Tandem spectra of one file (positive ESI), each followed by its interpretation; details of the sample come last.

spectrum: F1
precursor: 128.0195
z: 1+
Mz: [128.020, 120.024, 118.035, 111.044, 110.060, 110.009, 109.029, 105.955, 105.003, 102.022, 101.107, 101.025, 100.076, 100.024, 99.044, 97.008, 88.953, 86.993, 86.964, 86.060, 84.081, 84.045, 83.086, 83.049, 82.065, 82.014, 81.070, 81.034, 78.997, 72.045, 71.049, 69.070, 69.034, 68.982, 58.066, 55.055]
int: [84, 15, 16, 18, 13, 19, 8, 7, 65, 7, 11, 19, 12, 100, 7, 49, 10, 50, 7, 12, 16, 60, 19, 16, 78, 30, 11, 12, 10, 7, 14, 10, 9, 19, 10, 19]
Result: Reads as magnesium adduct ion (MgC3H6NO3+). RT 1.9 min.

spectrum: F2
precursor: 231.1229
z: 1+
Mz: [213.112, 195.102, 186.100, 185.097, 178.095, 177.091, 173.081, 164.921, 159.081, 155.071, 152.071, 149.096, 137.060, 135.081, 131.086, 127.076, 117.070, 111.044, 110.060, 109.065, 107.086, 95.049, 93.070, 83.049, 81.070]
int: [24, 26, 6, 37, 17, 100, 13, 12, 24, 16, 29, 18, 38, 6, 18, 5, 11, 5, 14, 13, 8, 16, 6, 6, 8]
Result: Likely formula C11H18O5 ([M+H]+, ion C11H19O5+). RT 2.2 min.
Peaks: 81.070 = C6H9+; 83.049 = C5H7O+; 93.070 = C7H9+; 95.049 = C6H7O+; 107.086 = C8H11+; 109.065 = C7H9O+; 111.044 = C6H7O2+; 117.070 = C9H9+; 127.076 = C7H11O2+; 131.086 = C10H11+; 135.081 = C9H11O+; 137.060 = C8H9O2+; 149.096 = C10H13O+; 155.071 = C8H11O3+; 159.081 = C11H11O+; 173.081 = C8H13O4+; 177.091 = C11H13O2+; 195.102 = C11H15O3+; 213.112 = C11H17O4+

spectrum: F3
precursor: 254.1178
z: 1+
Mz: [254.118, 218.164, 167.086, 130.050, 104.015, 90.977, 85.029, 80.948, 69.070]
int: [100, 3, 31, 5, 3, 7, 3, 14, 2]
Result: Ion formula C16H16NO2+; adduct and structure open. A better scan would help confirm this. RT 0.7 min.
Peaks: 69.070 = C5H9+; 85.029 = C4H5O2+; 167.086 = C13H11+; 254.118 = precursor

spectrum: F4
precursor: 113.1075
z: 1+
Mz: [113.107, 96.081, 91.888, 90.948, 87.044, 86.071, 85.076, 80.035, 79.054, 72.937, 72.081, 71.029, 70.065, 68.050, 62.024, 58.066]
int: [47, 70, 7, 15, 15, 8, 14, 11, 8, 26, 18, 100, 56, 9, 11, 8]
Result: Likely formula C6H12N2 ([M+H]+, ion C6H13N2+). RT 2.8 min.

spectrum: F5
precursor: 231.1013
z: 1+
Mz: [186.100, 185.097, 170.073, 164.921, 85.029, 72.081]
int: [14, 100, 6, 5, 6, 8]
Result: Likely formula C14H14O3 ([M+H]+, ion C14H15O3+). A better scan would help confirm this. RT 1.1 min.
Peaks: 85.029 = C4H5O2+; 185.097 = C13H13O+

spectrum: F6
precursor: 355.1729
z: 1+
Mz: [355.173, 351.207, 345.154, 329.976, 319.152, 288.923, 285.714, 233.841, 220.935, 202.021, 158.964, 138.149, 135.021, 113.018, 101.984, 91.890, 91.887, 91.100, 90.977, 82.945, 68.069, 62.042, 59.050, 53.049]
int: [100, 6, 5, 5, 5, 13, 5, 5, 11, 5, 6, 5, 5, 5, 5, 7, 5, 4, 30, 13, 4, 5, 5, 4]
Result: Best ion formula, uncertain: C16H28NaO7+. This ion alone may not settle the call. RT 4.0 min.

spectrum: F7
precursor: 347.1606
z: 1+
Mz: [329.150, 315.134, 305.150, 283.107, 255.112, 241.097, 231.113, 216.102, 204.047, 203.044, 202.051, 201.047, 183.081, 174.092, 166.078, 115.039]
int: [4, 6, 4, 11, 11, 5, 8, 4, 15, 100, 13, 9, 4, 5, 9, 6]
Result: Ion formula C18H23N2O5+; adduct and structure open. A better scan would help confirm this. RT 3.7 min.

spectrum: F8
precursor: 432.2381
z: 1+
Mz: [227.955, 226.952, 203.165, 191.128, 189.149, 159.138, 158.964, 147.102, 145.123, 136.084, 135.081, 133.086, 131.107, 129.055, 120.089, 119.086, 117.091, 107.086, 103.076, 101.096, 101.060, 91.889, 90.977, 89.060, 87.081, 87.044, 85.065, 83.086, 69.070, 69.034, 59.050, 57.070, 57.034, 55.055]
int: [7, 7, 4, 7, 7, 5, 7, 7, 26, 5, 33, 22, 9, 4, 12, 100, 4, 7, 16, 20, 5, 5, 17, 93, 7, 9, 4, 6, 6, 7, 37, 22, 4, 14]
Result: Best ion formula, uncertain: C24H34NO6+. A better scan would help confirm this. RT 4.8 min.
Peaks: 55.055 = C4H7+; 57.034 = C3H5O+; 57.070 = C4H9+; 59.050 = C3H7O+; 69.034 = C4H5O+; 69.070 = C5H9+; 83.086 = C6H11+; 85.065 = C5H9O+; 87.044 = C4H7O2+; 87.081 = C5H11O+; 101.060 = C5H9O2+; 101.096 = C6H13O+; 103.076 = C5H11O2+; 107.086 = C8H11+; 117.091 = C6H13O2+; 119.086 = C9H11+; 129.055 = C6H9O3+; 131.107 = C7H15O2+; 135.081 = C9H11O+; 145.123 = C8H17O2+; 147.102 = C7H15O3+; 159.138 = C9H19O2+; 189.149 = C10H21O3+; 191.128 = C9H19O4+; 203.165 = C11H23O3+

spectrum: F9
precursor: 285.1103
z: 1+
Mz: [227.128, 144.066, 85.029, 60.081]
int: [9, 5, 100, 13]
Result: Likely formula C12H22O5 ([M+K]+, ion C12H22KO5+). This ion alone may not settle the call. RT 3.3 min.
Peaks: 85.029 = C4H5O2+; 227.128 = C12H19O4+

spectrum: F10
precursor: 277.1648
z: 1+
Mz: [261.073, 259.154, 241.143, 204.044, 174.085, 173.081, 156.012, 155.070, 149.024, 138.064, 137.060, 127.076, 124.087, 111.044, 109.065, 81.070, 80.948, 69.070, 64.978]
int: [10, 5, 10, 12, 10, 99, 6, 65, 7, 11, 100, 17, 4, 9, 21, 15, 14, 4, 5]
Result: Best ion formula, uncertain: C13H25O6+. RT 2.9 min.
Peaks: 69.070 = C5H9+; 81.070 = C6H9+; 109.065 = C7H9O+; 111.044 = C6H7O2+; 127.076 = C7H11O2+; 137.060 = C8H9O2+; 173.081 = C8H13O4+; 241.143 = C13H21O4+; 259.154 = C13H23O5+

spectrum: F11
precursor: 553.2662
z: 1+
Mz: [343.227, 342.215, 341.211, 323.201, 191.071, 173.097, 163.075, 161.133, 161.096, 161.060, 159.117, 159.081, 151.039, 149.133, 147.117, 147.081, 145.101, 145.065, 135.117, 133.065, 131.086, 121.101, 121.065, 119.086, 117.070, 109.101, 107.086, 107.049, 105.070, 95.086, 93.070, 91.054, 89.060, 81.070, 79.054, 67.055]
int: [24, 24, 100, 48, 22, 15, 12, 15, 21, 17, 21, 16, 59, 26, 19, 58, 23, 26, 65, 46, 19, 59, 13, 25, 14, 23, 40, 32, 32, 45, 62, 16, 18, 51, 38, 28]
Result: Candidate ion formulas, none certain: C29H37N4O7+ (100% of fragment height); C28H41O11+ (96% of fragment height). By mass alone: 161.133 C12H17+, 159.117 C12H15+, 149.133 C11H17+, 147.117 C11H15+, 145.101 C11H13+, 135.117 C10H15+, 131.086 C10H11+, 121.101 C9H13+, 121.065 C8H9O+, 119.086 C9H11+, 117.070 C9H9+, 109.101 C8H13+, 107.086 C8H11+, 107.049 C7H7O+, 105.070 C8H9+, 95.086 C7H11+, 93.070 C7H9+, 91.054 C7H7+, 89.060 C4H9O2+, 81.070 C6H9+, 79.054 C6H7+, 67.055 C5H7+. RT 4.0 min.

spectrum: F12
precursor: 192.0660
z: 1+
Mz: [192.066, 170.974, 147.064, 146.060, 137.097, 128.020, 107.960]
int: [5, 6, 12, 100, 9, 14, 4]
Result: Likely formula C10H9NO3 ([M+H]+, ion C10H10NO3+). A better scan would help confirm this. RT 1.8 min.
Candidates for C10H9NO3 [M+H]+, with the chance of each: (2-oxo-2,3-dihydro-1H-indol-3-yl)acetic acid, O=C(O)CC1C(O)=Nc2ccccc21 20%; 3-oxo-2,4-dihydro-1H-quinoline-2-carboxylic acid, O=C(O)C1Nc2ccccc2CC1=O 6%; 2-oxo-1,2,3,4-tetrahydroquinoline-4-carboxylic acid, O=C(O)C1CC(O)=Nc2ccccc21 3%; 5-hydroxyindole-3-acetic acid, O=C(O)Cc1c[nH]c2ccc(O)cc12 3%; other 68%
Peaks: 146.060 = C9H8NO+; 192.066 = precursor

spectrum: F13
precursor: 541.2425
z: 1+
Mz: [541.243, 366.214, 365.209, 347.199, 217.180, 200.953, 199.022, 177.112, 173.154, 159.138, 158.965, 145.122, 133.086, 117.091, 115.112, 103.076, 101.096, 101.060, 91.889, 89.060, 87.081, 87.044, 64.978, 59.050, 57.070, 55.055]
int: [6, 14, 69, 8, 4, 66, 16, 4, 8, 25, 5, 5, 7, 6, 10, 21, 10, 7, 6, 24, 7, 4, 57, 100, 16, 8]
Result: By mass alone: 173.154 C10H21O2+, 159.138 C9H19O2+, 133.086 C6H13O3+, 117.091 C6H13O2+, 115.112 C7H15O+, 103.076 C5H11O2+, 101.096 C6H13O+, 101.060 C5H9O2+, 89.060 C4H9O2+, 87.081 C5H11O+, 59.050 C3H7O+, 57.070 C4H9+, 55.055 C4H7+. RT 5.2 min.

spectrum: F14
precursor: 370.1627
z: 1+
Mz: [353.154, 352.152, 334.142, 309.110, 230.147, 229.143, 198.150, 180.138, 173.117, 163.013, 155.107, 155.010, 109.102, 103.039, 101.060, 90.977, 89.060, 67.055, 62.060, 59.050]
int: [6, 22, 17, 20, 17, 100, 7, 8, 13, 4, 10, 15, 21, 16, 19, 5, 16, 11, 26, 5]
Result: Likely formula C14H28NO8P ([M+H]+, ion C14H29NO8P+). RT 2.6 min.
Peaks: 59.050 = C3H7O+; 62.060 = C2H8NO+; 67.055 = C5H7+; 89.060 = C4H9O2+; 101.060 = C5H9O2+; 103.039 = C4H7O3+; 109.102 = C8H13+; 155.010 = C3H8O5P+; 155.107 = C9H15O2+; 173.117 = C9H17O3+; 180.138 = C11H18NO+; 198.150 = C11H20NO2+; 229.143 = C12H21O4+; 309.110 = C12H22O7P+; 334.142 = C14H25NO6P+; 352.152 = C14H27NO7P+

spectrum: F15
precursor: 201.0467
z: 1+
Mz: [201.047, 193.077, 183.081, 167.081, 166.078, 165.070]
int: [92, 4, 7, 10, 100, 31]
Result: Best ion formula, uncertain: C13H10Cl+. The call may need more than this one scan. RT 3.8 min.
Candidates for C13H11ClO [M+H-H2O]+, with the chance of each: 4-Chlorobenzhydrol, OC(c1ccccc1)c1ccc(Cl)cc1 27%; (2-chlorophenyl)(phenyl)methanol, OC(c1ccccc1)c1ccccc1Cl 11%; (3-chlorophenyl)-phenylmethanol, OC(c1ccccc1)c1cccc(Cl)c1 3%; other 59%
Peaks: 165.070 = C13H9+; 166.078 = C13H10+•; 201.047 = precursor

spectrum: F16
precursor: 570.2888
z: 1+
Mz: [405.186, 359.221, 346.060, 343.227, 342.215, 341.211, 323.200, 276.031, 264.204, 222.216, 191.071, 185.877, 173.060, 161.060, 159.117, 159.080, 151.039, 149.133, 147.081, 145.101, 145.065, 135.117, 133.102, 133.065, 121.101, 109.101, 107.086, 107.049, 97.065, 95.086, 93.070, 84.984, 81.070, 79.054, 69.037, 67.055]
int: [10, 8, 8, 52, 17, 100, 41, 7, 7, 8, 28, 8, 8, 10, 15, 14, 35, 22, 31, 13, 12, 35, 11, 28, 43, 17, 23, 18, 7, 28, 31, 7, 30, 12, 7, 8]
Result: Likely formula C28H40O11 ([M+NH4]+, ion C28H44NO11+). RT 4.0 min.
Peaks: 67.055 = C5H7+; 79.054 = C6H7+; 81.070 = C6H9+; 93.070 = C7H9+; 95.086 = C7H11+; 97.065 = C6H9O+; 107.049 = C7H7O+; 107.086 = C8H11+; 109.101 = C8H13+; 121.101 = C9H13+; 133.065 = C9H9O+; 133.102 = C10H13+; 135.117 = C10H15+; 145.065 = C10H9O+; 145.101 = C11H13+; 147.081 = C10H11O+; 149.133 = C11H17+; 151.039 = C8H7O3+; 159.080 = C11H11O+; 159.117 = C12H15+; 161.060 = C10H9O2+; 173.060 = C11H9O2+; 191.071 = C11H11O3+; 341.211 = C22H29O3+; 343.227 = C22H31O3+; 359.221 = C22H31O4+

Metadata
Species: Homo sapiens
Acquired on: Q Exactive
Study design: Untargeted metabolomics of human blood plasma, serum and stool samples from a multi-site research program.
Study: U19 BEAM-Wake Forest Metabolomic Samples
Tags: Serum, Plasma, Fecal
